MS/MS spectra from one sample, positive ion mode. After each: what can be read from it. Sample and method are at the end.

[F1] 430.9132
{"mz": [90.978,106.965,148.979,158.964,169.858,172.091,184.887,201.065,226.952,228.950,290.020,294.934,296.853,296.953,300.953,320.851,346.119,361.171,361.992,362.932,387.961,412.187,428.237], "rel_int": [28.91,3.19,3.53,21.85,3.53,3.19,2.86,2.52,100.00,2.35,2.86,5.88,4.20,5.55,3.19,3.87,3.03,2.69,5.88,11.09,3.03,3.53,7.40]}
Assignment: Likely inorganic or metal-containing ion. It comes off at 14.2 min.

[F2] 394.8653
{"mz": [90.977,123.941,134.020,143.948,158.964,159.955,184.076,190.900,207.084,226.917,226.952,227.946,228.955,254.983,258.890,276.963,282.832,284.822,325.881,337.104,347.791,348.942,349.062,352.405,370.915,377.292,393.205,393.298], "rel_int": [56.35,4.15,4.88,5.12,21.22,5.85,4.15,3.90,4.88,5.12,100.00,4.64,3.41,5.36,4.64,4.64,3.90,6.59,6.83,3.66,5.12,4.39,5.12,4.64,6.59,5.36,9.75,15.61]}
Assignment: Likely inorganic or metal-containing ion. It comes off at 14.2 min.

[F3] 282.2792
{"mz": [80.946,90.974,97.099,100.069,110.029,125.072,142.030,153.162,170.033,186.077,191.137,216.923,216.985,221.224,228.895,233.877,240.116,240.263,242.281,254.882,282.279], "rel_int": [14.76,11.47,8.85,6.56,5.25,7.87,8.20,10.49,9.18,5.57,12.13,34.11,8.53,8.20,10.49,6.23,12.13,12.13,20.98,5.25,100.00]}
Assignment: Best ion formula, uncertain: C18H36NO+. A better scan would help confirm this. Much of the strong signal is not assigned to this ion. It comes off at 14.2 min.

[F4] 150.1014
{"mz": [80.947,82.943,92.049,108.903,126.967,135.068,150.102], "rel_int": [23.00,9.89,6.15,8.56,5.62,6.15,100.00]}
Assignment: Best ion formula, uncertain: C8H12N3+. A better scan would help confirm this. It comes off at 14.1 min.

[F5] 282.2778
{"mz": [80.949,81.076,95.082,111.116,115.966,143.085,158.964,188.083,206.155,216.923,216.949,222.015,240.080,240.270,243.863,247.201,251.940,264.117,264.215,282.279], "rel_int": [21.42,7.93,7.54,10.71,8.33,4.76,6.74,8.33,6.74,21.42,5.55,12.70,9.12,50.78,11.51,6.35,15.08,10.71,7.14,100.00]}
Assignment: Composition C18H36NO+; not identified further. A better scan would help confirm this. It comes off at 14.2 min.

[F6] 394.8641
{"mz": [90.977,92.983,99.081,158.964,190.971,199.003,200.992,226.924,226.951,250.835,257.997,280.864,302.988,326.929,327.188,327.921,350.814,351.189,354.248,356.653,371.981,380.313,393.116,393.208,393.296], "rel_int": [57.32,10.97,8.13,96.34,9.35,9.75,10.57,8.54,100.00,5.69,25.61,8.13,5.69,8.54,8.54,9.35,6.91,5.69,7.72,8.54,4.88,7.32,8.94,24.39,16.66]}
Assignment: Likely inorganic or metal-containing ion. It comes off at 14.1 min.

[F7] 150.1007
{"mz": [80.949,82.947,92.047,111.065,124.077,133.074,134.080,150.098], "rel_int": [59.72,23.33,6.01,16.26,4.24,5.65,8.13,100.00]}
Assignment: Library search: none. No confident formula. It comes off at 14.2 min.

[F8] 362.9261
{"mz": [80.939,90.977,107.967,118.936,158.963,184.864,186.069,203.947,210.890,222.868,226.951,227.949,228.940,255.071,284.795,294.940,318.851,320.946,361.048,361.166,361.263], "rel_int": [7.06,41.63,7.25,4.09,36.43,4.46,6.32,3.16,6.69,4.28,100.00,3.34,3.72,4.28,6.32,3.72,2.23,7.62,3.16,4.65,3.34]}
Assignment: Likely inorganic or metal-containing ion. It comes off at 14.1 min.

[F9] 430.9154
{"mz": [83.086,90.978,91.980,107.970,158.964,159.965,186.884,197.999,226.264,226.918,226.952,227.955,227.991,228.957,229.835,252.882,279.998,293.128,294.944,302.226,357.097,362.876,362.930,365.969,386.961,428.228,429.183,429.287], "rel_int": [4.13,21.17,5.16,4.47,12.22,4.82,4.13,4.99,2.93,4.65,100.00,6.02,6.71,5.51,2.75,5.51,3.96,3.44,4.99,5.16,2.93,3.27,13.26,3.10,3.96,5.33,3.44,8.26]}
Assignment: Likely inorganic or metal-containing ion. It comes off at 14.2 min.

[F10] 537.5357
{"mz": [254.246,281.295,282.279,283.282,284.287,299.307,300.309,537.537], "rel_int": [4.28,15.42,100.00,15.08,2.50,23.24,3.38,76.07], "ann": ["C16H32NO+","C18H37N2+","C18H36NO+","","","C18H39N2O+","","precursor"]}
Assignment: [M+H]+ of C34H68N2O2; a weak lead is N-[2-(hexadecanoylamino)ethyl]hexadecanamide, CCCCCCCCCCCCCCCC(=O)NCCNC(=O)CCCCCCCCCCCCCCC or something close to it. Class: Fatty Acyls. It comes off at 14.3 min.
Candidates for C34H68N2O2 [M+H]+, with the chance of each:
N-[2-(hexadecanoylamino)ethyl]hexadecanamide, CCCCCCCCCCCCCCCC(=O)NCCNC(=O)CCCCCCCCCCCCCCC 68%
something else 32%

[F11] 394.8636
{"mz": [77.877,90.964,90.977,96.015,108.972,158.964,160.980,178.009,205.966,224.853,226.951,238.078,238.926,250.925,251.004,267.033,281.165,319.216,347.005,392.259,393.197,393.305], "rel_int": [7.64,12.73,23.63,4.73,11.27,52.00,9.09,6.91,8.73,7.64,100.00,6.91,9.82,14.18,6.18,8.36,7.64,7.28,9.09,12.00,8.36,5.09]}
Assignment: Likely inorganic or metal-containing ion. A better scan would help confirm this. It comes off at 14.1 min.

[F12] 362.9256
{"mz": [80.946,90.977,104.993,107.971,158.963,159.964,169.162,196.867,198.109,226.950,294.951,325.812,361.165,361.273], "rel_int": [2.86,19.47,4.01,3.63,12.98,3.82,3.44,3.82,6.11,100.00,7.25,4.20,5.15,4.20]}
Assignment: Likely inorganic or metal-containing ion. It comes off at 14.1 min.

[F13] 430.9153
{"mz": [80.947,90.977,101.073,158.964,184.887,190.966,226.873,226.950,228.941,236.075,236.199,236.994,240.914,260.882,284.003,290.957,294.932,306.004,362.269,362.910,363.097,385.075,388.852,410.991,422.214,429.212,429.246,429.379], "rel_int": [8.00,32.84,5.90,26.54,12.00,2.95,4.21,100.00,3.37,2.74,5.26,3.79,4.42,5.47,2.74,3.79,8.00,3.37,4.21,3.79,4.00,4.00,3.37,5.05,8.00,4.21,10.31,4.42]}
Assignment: Likely inorganic or metal-containing ion. It comes off at 14.2 min.

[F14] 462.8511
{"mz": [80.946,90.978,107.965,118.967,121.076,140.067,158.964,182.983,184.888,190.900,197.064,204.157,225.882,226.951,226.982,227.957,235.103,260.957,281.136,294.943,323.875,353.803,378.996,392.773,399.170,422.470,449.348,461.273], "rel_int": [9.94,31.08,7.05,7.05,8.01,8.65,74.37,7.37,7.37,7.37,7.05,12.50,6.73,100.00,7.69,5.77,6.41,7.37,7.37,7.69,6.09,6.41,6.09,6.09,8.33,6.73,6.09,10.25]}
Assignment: Likely inorganic or metal-containing ion. A better scan would help confirm this. It comes off at 14.1 min.

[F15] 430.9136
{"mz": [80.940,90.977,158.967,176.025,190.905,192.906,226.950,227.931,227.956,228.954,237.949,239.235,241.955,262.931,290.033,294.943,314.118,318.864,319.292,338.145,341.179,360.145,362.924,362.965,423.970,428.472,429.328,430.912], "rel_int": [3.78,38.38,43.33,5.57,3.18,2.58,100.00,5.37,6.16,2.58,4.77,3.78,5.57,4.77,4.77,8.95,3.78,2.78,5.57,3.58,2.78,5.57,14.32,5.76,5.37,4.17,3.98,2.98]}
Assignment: Likely inorganic or metal-containing ion. It comes off at 14.3 min.

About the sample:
Sample origin: Citrus sinensis
Instrument: maXis 4G
Preparation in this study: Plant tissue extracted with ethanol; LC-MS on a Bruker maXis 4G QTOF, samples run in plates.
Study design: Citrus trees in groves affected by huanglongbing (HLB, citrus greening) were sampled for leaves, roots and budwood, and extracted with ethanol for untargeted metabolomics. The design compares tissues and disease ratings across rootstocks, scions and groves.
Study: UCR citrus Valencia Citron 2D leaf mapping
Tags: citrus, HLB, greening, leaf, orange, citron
